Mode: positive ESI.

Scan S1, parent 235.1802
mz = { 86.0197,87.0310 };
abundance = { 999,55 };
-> Best ion formula, uncertain: C14H23N2O+. Some main peaks are unassigned, so the spectrum may be mixed. It comes off at 2075 s. CE 35.

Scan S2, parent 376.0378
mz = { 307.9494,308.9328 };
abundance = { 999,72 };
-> Best ion formula, uncertain: C15H17Cl3N3O2+. This scan alone may not settle the call. Some main peaks are unassigned, so the spectrum may be mixed. It comes off at 2076 s. CE 35.

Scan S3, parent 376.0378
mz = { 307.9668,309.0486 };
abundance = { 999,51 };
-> Tentatively Prochloraz, CCCN(CCOc1c(Cl)cc(Cl)cc1Cl)C(=O)n1ccnc1 (C15H16Cl3N3O2, [M+H]+). This scan alone may not settle the call. It comes off at 2077 s. CE 35.
Structure candidates for C15H16Cl3N3O2 [M+H]+, most likely first: Prochloraz, CCCN(CCOc1c(Cl)cc(Cl)cc1Cl)C(=O)n1ccnc1: 59%; not listed: 41%

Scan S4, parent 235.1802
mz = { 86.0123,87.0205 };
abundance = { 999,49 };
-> Best ion formula, uncertain: C14H23N2O+. Some main peaks are unassigned, so the spectrum may be mixed. It comes off at 2078 s. CE 35.

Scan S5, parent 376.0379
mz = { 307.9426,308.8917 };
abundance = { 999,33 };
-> Best ion formula, uncertain: C15H17Cl3N3O2+. This scan alone may not settle the call. Some main peaks are unassigned, so the spectrum may be mixed. It comes off at 2078 s. CE 35.

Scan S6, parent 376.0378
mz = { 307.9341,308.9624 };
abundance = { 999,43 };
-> Best ion formula, uncertain: C15H17Cl3N3O2+. This scan alone may not settle the call. Some main peaks are unassigned, so the spectrum may be mixed. It comes off at 2080 s. CE 35.

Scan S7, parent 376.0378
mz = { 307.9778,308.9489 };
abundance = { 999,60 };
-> Best ion formula, uncertain: C15H17Cl3N3O2+. This scan alone may not settle the call. It comes off at 2082 s. CE 35.

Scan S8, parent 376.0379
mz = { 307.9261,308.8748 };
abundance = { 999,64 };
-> Best ion formula, uncertain: C15H17Cl3N3O2+. This scan alone may not settle the call. Some main peaks are unassigned, so the spectrum may be mixed. It comes off at 2083 s. CE 35.

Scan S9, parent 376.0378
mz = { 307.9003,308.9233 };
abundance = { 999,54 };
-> Best ion formula, uncertain: C15H17Cl3N3O2+. This scan alone may not settle the call. Some main peaks are unassigned, so the spectrum may be mixed. It comes off at 2085 s. CE 35.

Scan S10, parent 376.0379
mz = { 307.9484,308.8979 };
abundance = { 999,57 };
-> Best ion formula, uncertain: C15H17Cl3N3O2+. This scan alone may not settle the call. Some main peaks are unassigned, so the spectrum may be mixed. It comes off at 2086 s. CE 35.

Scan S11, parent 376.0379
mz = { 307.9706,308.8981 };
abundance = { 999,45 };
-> Best ion formula, uncertain: C15H17Cl3N3O2+. This scan alone may not settle the call. Some main peaks are unassigned, so the spectrum may be mixed. It comes off at 2088 s. CE 35.

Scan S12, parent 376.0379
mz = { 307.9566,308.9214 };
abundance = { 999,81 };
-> Best ion formula, uncertain: C15H17Cl3N3O2+. This scan alone may not settle the call. Some main peaks are unassigned, so the spectrum may be mixed. It comes off at 2089 s. CE 35.

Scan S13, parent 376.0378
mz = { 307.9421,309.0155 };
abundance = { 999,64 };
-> The ion is C15H17Cl3N3O2+. This scan alone may not settle the call. Some main peaks are unassigned, so the spectrum may be mixed. It comes off at 2091 s. CE 35.

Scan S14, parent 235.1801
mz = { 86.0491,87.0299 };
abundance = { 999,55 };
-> Best ion formula, uncertain: C14H23N2O+. Some main peaks are unassigned, so the spectrum may be mixed. It comes off at 2092 s. CE 35.

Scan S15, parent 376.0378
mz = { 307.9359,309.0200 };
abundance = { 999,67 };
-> The ion is C15H17Cl3N3O2+. This scan alone may not settle the call. Some main peaks are unassigned, so the spectrum may be mixed. It comes off at 2093 s. CE 35.

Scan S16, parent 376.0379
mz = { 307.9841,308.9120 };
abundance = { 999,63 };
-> The ion is C15H17Cl3N3O2+. This scan alone may not settle the call. Some main peaks are unassigned, so the spectrum may be mixed. It comes off at 2094 s. CE 35.

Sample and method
Species named by the depositors: Cucurbita maxima
MS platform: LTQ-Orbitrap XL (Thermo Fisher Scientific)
Run details: isolate: KDRI2022_SE67_CM0001; tissue: fruit; organism: Cucurbita maxima; treatment: raw
Title: LC-MS analysis of boiled squash
